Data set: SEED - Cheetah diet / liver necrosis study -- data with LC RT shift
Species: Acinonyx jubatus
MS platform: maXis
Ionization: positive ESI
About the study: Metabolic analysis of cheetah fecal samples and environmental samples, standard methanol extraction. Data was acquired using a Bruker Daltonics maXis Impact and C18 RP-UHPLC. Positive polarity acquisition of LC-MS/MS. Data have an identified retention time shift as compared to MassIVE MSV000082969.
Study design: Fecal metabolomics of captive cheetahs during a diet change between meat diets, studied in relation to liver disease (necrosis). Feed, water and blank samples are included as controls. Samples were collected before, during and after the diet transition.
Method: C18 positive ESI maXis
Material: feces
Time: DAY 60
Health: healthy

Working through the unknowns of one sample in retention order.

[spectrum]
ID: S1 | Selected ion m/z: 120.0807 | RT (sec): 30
[77.039,30%] <C6H5+ loss of C2H5N>,
[78.044,4%],
[80.051,3%],
[81.036,3%],
[91.054,29%] <C7H7+ loss of CH3N>,
[92.058,4%],
[93.060,3%],
[95.048,4%],
[102.045,7%],
[103.055,100%] <C8H7+ loss of NH3>,
[104.058,12%],
[105.047,8%],
[106.050,2%],
[118.064,15%],
[120.080,14%] <C8H10N+ (precursor)>
-> Ion formula C8H10N+; adduct and structure open. A better scan would help confirm this. Confidence 0.98.

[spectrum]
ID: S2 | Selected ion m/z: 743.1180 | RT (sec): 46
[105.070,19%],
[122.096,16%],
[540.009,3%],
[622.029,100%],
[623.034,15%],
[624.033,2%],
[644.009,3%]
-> Low-mass fragments fit 122.096 C8H12N+, 105.070 C8H9+.

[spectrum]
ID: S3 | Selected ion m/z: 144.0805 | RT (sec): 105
[77.039,5%] <C6H5+ loss of C4H5N>,
[89.038,7%] <C7H5+ loss of C3H5N>,
[90.046,7%],
[91.054,33%] <C7H7+ loss of C3H3N>,
[103.056,12%],
[104.052,5%],
[115.054,82%] <C9H7+ loss of CH3N>,
[116.060,24%],
[117.059,35%],
[117.068,37%],
[118.063,7%],
[126.048,5%],
[127.054,10%] <C10H7+ loss of NH3>,
[128.058,6%],
[129.054,6%],
[142.065,11%],
[144.080,100%] <C10H10N+ (precursor)>
-> Ion formula C10H10N+; adduct and structure open. Class: Indoles and derivatives. A better scan would help confirm this. Confidence 0.98.

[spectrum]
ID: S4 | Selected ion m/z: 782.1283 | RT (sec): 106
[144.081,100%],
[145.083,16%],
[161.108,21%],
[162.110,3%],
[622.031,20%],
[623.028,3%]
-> Low-mass fragments fit 161.108 C10H13N2+, 144.081 C10H10N+.

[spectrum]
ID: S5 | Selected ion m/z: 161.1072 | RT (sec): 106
[91.054,7%] <C7H7+ loss of C3H6N2>,
[103.054,7%] <C8H7+ loss of C2H6N2>,
[115.054,18%] <C9H7+ loss of CH6N2>,
[116.055,4%],
[117.069,21%],
[118.065,5%] <C8H8N+ loss of C2H5N>,
[127.055,5%],
[128.050,6%],
[142.064,3%],
[143.073,37%] <C10H9N+•>,
[144.080,100%] <C10H10N+ loss of NH3>,
[145.084,9%],
[155.061,5%]
-> Likely Tryptamine, NCCc1c[nH]c2ccccc12 (C10H12N2, [M+H]+). Class: Indoles and derivatives. Confidence 0.83.
Structure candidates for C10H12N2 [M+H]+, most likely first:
Tryptamine, NCCc1c[nH]c2ccccc12 (0.83)
none of these (0.17)

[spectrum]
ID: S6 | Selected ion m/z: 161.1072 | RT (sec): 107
[91.054,4%] <C7H7+ loss of C3H6N2>,
[103.054,7%] <C8H7+ loss of C2H6N2>,
[115.054,18%] <C9H7+ loss of CH6N2>,
[116.058,4%],
[117.069,20%] <C9H9+ loss of CH4N2>,
[118.070,4%],
[127.055,4%],
[128.050,4%],
[142.064,3%],
[143.073,42%] <C10H9N+•>,
[144.080,100%] <C10H10N+ loss of NH3>,
[145.083,12%],
[155.061,8%]
-> Likely Tryptamine, NCCc1c[nH]c2ccccc12 (C10H12N2, [M+H]+). Confidence 0.83.
Structure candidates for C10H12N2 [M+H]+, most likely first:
Tryptamine, NCCc1c[nH]c2ccccc12 (0.83)
none of these (0.17)

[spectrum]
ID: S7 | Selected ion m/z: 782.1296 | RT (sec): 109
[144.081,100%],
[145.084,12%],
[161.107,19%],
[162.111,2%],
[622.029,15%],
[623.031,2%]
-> Low-mass fragments fit 161.107 C10H13N2+, 144.081 C10H10N+.

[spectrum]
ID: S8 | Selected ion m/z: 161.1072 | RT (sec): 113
[91.055,8%] <C7H7+ loss of C3H6N2>,
[103.054,6%] <C8H7+ loss of C2H6N2>,
[115.054,23%] <C9H7+ loss of CH6N2>,
[116.058,4%],
[117.068,24%],
[118.066,4%] <C8H8N+ loss of C2H5N>,
[127.054,6%],
[128.050,4%],
[142.065,4%],
[143.073,49%] <C10H9N+•>,
[144.080,100%] <C10H10N+ loss of NH3>,
[145.084,10%],
[155.060,6%]
-> Likely Tryptamine, NCCc1c[nH]c2ccccc12 (C10H12N2, [M+H]+). Confidence 0.83.
Structure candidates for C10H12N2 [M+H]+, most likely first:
Tryptamine, NCCc1c[nH]c2ccccc12 (0.83)
none of these (0.17)

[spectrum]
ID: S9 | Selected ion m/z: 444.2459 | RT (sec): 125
[72.080,9%] <C4H10N+>,
[86.060,13%] <C4H8NO+>,
[127.087,6%] <C6H11N2O+>,
[157.096,14%],
[171.077,8%],
[189.087,100%] <C7H13N2O4+>,
[190.089,10%],
[203.103,6%] <C8H15N2O4+>,
[211.139,5%] <C6H19N4O4+>
-> Ion C19H34N5O7+, likely [M+H]+ of C19H33N5O7; structure open. Confidence 0.81.

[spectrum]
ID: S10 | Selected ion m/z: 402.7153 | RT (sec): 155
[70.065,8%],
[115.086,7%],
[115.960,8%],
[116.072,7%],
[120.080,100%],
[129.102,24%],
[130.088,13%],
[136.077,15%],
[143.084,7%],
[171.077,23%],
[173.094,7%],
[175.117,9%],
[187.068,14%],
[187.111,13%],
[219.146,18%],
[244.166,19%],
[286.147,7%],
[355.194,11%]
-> Low-mass fragments fit 120.080 C8H10N+, 70.065 C4H8N+.

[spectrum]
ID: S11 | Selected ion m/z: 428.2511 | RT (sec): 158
[70.065,15%] <C4H8N+>,
[127.086,11%] <C6H11N2O+>,
[129.101,15%] <C6H13N2O+>,
[155.081,100%] <C7H11N2O2+>,
[156.084,7%],
[157.095,18%],
[169.133,18%] <C9H17N2O+>,
[175.110,11%] <C10H13N3+•>,
[197.128,15%] <C10H17N2O2+>,
[226.155,20%] <C11H20N3O2+>,
[232.130,12%] <C9H18N3O4+>,
[254.150,48%] <C12H20N3O3+>,
[255.154,7%],
[260.089,10%] <C9H14N3O6+>,
[325.225,11%],
[329.182,71%] <C14H25N4O5+ loss of C5H9NO>,
[330.184,11%],
[428.250,13%] <C19H34N5O6+ (precursor)>
-> [M+H]+ of C19H33N5O6; probably CC(C)C(N)C(=O)N1CCCC1C(=O)NCC(=O)NC(C(=O)NCC(=O)O)C(C)C or a near isomer. Confidence 0.74.
Structure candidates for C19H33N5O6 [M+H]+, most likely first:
CC(C)C(N)C(=O)N1CCCC1C(=O)NCC(=O)NC(C(=O)NCC(=O)O)C(C)C (0.74)
none of these (0.26)

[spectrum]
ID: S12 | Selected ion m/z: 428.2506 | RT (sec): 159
[70.065,19%] <C4H8N+>,
[72.080,10%] <C4H10N+>,
[127.085,28%],
[129.103,15%],
[155.082,100%] <C7H11N2O2+>,
[156.084,11%],
[157.097,16%] <C7H13N2O2+>,
[169.134,17%] <C9H17N2O+>,
[175.112,15%] <C12H15O+>,
[197.127,6%],
[212.102,11%] <C9H14N3O3+>,
[226.155,17%] <C11H20N3O2+>,
[232.130,12%] <C9H18N3O4+>,
[254.149,34%] <C12H20N3O3+>,
[260.088,8%] <C9H14N3O6+>,
[329.181,68%] <C14H25N4O5+ loss of C5H9NO>,
[330.186,14%],
[428.253,14%] <C19H34N5O6+ (precursor)>
-> [M+H]+ of C19H33N5O6; probably CC(C)C(N)C(=O)N1CCCC1C(=O)NCC(=O)NC(C(=O)NCC(=O)O)C(C)C or a near isomer. Confidence 0.73.
Structure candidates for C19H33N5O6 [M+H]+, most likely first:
CC(C)C(N)C(=O)N1CCCC1C(=O)NCC(=O)NC(C(=O)NCC(=O)O)C(C)C (0.73)
none of these (0.27)

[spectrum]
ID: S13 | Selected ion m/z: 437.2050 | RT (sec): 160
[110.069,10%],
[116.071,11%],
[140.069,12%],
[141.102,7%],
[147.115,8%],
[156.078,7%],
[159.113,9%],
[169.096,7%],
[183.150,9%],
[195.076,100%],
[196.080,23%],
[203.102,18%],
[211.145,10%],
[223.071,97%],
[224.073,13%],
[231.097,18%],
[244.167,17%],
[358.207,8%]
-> Low-mass fragments fit 159.113 C7H15N2O2+, 141.102 C7H13N2O+, 116.071 C5H10NO2+.

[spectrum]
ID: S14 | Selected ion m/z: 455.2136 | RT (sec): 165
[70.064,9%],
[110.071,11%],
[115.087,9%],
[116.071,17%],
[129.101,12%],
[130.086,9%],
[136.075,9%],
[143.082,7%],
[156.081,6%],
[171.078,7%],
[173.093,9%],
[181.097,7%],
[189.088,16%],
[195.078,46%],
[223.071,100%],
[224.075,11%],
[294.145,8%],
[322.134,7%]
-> Low-mass fragments fit 156.081 C11H10N+, 143.082 C6H11N2O2+, 136.075 C8H10NO+, 116.071 C5H10NO2+, 110.071 C5H8N3+.

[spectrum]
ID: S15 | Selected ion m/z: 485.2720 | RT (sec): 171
[72.080,14%] <C4H10N+>,
[86.097,10%] <C5H12N+>,
[120.079,7%],
[129.102,100%] <C6H13N2O+>,
[136.078,10%],
[141.100,7%],
[155.082,8%] <C7H11N2O2+>,
[157.098,81%] <C7H13N2O2+>,
[158.102,7%],
[173.092,98%] <C7H13N2O3+>,
[174.095,10%],
[214.118,80%] <C9H16N3O3+>,
[215.121,14%],
[226.122,10%] <C15H16NO+>,
[267.185,12%] <C18H23N2+>,
[268.183,6%],
[285.194,34%],
[313.191,7%] <C19H25N2O2+>
-> Ion C21H37N6O7+, likely [M+H]+ of C21H36N6O7; structure open. Confidence 0.87.
Structure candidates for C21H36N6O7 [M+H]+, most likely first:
CC(C)C(NC(=O)CN)C(=O)NCC(=O)NC(C(=O)N1CCCC1C(=O)NCC(=O)O)C(C)C (in silico) (0.19)
none of these (0.81)

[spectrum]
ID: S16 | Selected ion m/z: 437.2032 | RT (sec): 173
[70.065,4%],
[110.074,2%],
[116.070,13%] <C5H10NO2+>,
[120.079,3%],
[127.087,4%],
[129.103,5%] <C6H13N2O+>,
[155.083,3%],
[161.071,2%],
[167.083,3%],
[179.082,3%],
[187.108,3%],
[195.077,92%] <C9H11N2O3+>,
[196.080,14%],
[223.071,100%] <C10H11N2O4+>,
[224.075,12%],
[232.146,2%],
[294.143,7%],
[322.141,4%]
-> Tentative composition C20H29N4O7+. Confidence 0.58.

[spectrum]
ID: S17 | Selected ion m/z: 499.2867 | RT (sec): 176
[70.065,30%] <C4H8N+>,
[86.096,18%] <C5H12N+>,
[116.070,25%] <C5H10NO2+>,
[127.085,26%],
[129.103,48%] <C6H13N2O+>,
[143.081,30%] <C6H11N2O2+>,
[155.081,100%] <C7H11N2O2+>,
[157.098,22%] <C7H13N2O2+>,
[173.092,26%] <C7H13N2O3+>,
[187.108,82%] <C8H15N2O3+>,
[200.102,48%] <C8H14N3O3+>,
[212.103,29%] <C9H14N3O3+>,
[226.155,35%] <C11H20N3O2+>,
[254.150,42%] <C12H20N3O3+>,
[283.178,46%] <C15H25NO4+•>,
[311.172,32%] <C14H23N4O4+>,
[329.180,36%],
[343.197,39%] <C15H27N4O5+>
-> Tentative composition C22H39N6O7+. A better scan would help confirm this. Confidence 0.73.

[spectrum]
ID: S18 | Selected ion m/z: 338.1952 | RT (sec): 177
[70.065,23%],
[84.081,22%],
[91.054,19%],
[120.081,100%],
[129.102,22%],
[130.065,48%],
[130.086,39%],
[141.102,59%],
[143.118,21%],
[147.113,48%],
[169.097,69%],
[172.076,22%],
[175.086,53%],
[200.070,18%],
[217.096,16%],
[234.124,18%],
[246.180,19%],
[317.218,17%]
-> Low-mass fragments fit 147.113 C6H15N2O2+, 143.118 C7H15N2O+, 141.102 C7H13N2O+, 130.086 C6H12NO2+, 130.065 C9H8N+, 129.102 C6H13N2O+, 120.081 C8H10N+, 91.054 C7H7+, 84.081 C5H10N+, 70.065 C4H8N+.

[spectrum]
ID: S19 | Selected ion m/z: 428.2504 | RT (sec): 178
[72.081,12%] <C4H10N+>,
[86.096,11%] <C5H12N+>,
[116.070,22%] <C5H10NO2+>,
[129.102,100%] <C6H13N2O+>,
[130.105,4%],
[143.118,12%] <C7H15N2O+>,
[157.097,72%] <C7H13N2O2+>,
[158.100,7%],
[171.113,15%] <C8H15N2O2+>,
[183.149,7%] <C10H19N2O+>,
[214.119,54%] <C9H16N3O3+>,
[215.120,6%],
[228.133,14%] <C10H18N3O3+>,
[267.182,9%] <C13H23N4O2+>,
[285.192,16%] <C13H25N4O3+>,
[286.195,3%],
[313.186,3%],
[313.223,4%]
-> Tentatively CC(C)C(NC(=O)CN)C(=O)NCC(=O)NC(C(=O)N1CCCC1C(=O)O)C(C)C or a related isomer (C19H33N5O6, [M+H]+). Class: Polypeptides. Confidence 0.60.
Structure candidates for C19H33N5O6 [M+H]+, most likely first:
CC(C)C(NC(=O)CN)C(=O)NCC(=O)NC(C(=O)N1CCCC1C(=O)O)C(C)C (0.60)
none of these (0.40)

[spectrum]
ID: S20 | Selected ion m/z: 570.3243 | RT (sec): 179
[70.065,25%] <C4H8N+>,
[115.088,17%],
[129.101,22%] <C6H13N2O+>,
[143.082,34%] <C6H11N2O2+>,
[155.081,80%] <C7H11N2O2+>,
[173.092,74%] <C7H13N2O3+>,
[187.108,100%] <C8H15N2O3+>,
[200.104,19%],
[212.103,53%] <C9H14N3O3+>,
[226.118,74%] <C10H16N3O3+>,
[271.140,27%] <C11H19N4O4+>,
[283.178,25%],
[311.173,37%],
[343.196,49%],
[356.225,17%] <C11H30N7O6+>,
[398.199,32%] <C12H28N7O8+>,
[400.216,28%] <C12H30N7O8+>,
[570.324,21%] <C25H44N7O8+ (precursor)>
-> Tentative composition C25H44N7O8+. Confidence 0.56.

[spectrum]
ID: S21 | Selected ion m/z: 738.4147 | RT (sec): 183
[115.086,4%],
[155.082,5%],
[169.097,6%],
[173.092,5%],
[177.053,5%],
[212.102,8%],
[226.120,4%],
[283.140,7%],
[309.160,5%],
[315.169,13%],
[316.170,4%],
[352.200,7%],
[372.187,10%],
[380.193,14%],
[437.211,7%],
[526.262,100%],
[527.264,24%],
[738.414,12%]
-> Ranked ion formulas (unconfirmed): C35H61N3NaO12+ 0.55. If right, neutral C35H61N3O12, [M+Na]+. Under C35H61N3NaO12+: peaks explained: 437.211 C16H34N2NaO10+, 372.187 C14H30NO10+, 352.200 C19H27N3NaO2+, 309.160 C19H21N2O2+, 283.140 C15H20N2NaO2+, 226.120 C13H17NNaO+, 173.092 C7H13N2O3+, 169.097 C8H13N2O2+.

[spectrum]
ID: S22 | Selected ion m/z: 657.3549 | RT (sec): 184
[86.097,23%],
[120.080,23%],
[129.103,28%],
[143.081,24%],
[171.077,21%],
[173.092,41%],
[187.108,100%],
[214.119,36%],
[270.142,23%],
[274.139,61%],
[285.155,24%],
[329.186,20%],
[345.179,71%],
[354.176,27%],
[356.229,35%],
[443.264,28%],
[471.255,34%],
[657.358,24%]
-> Low-mass fragments fit 173.092 C7H13N2O3+, 171.077 C7H11N2O3+, 143.081 C6H11N2O2+, 120.080 C8H10N+, 86.097 C5H12N+.

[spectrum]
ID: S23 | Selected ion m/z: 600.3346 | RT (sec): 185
[86.061,9%] <C4H8NO+>,
[120.079,7%],
[129.101,11%] <C6H13N2O+>,
[143.082,18%] <C6H11N2O2+>,
[147.077,7%] <C5H11N2O3+>,
[155.082,10%],
[157.097,16%] <C7H13N2O2+>,
[171.076,63%] <C7H11N2O3+>,
[173.092,10%] <C7H13N2O3+>,
[175.107,17%] <C7H15N2O3+>,
[189.086,6%],
[242.150,16%] <C11H20N3O3+>,
[270.145,42%],
[271.145,7%],
[345.177,100%] <C14H25N4O6+>,
[346.179,18%],
[426.233,7%] <C19H32N5O6+>,
[600.332,8%] <C26H46N7O9+ (precursor)>
-> Ion C26H46N7O9+, likely [M+H]+ of C26H45N7O9; structure open. Confidence 0.78.

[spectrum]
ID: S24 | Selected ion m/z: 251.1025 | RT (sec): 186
[94.064,20%] <C6H8N+ (piece *c1ccccc1N)>,
[99.007,5%] <C4H3O3+>,
[104.049,5%] <C7H6N+>,
[115.960,4%],
[118.063,8%],
[120.044,19%] <C7H6NO+ (piece *C(=O)c1ccccc1N)>,
[121.048,3%],
[128.050,10%] <C9H6N+>,
[132.045,13%] <C8H6NO+>,
[133.972,3%],
[136.076,7%] <C8H10NO+ (piece *CC(=O)c1ccccc1N)>,
[146.060,100%] <C9H8NO+>,
[147.062,12%],
[150.053,8%],
[164.080,3%],
[174.054,32%],
[192.064,4%],
[211.153,3%]
-> Likely 2-acetamido-4-(2-aminophenyl)-4-oxobutanoic acid, CC(=O)NC(CC(=O)c1ccccc1N)C(=O)O (C12H14N2O4, [M+H]+). Confidence 0.85.
Structure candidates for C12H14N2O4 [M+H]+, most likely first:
2-acetamido-4-(2-aminophenyl)-4-oxobutanoic acid, CC(=O)NC(CC(=O)c1ccccc1N)C(=O)O (0.85)
none of these (0.15)

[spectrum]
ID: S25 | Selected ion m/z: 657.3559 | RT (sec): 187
[129.103,22%] <C6H13N2O+>,
[143.081,4%] <C6H11N2O2+>,
[157.097,13%] <C7H13N2O2+>,
[171.077,31%] <C7H11N2O3+>,
[173.092,4%] <C7H13N2O3+>,
[175.108,6%] <C7H15N2O3+>,
[214.119,27%] <C9H16N3O3+>,
[232.129,4%],
[242.148,8%],
[267.184,4%],
[270.145,22%],
[271.147,4%],
[285.192,21%] <C13H25N4O3+>,
[313.188,8%],
[345.177,100%],
[346.179,15%],
[582.326,6%],
[657.357,8%] <C28H49N8O10+ (precursor)>
-> Tentative composition C28H49N8O10+. Confidence 0.66.
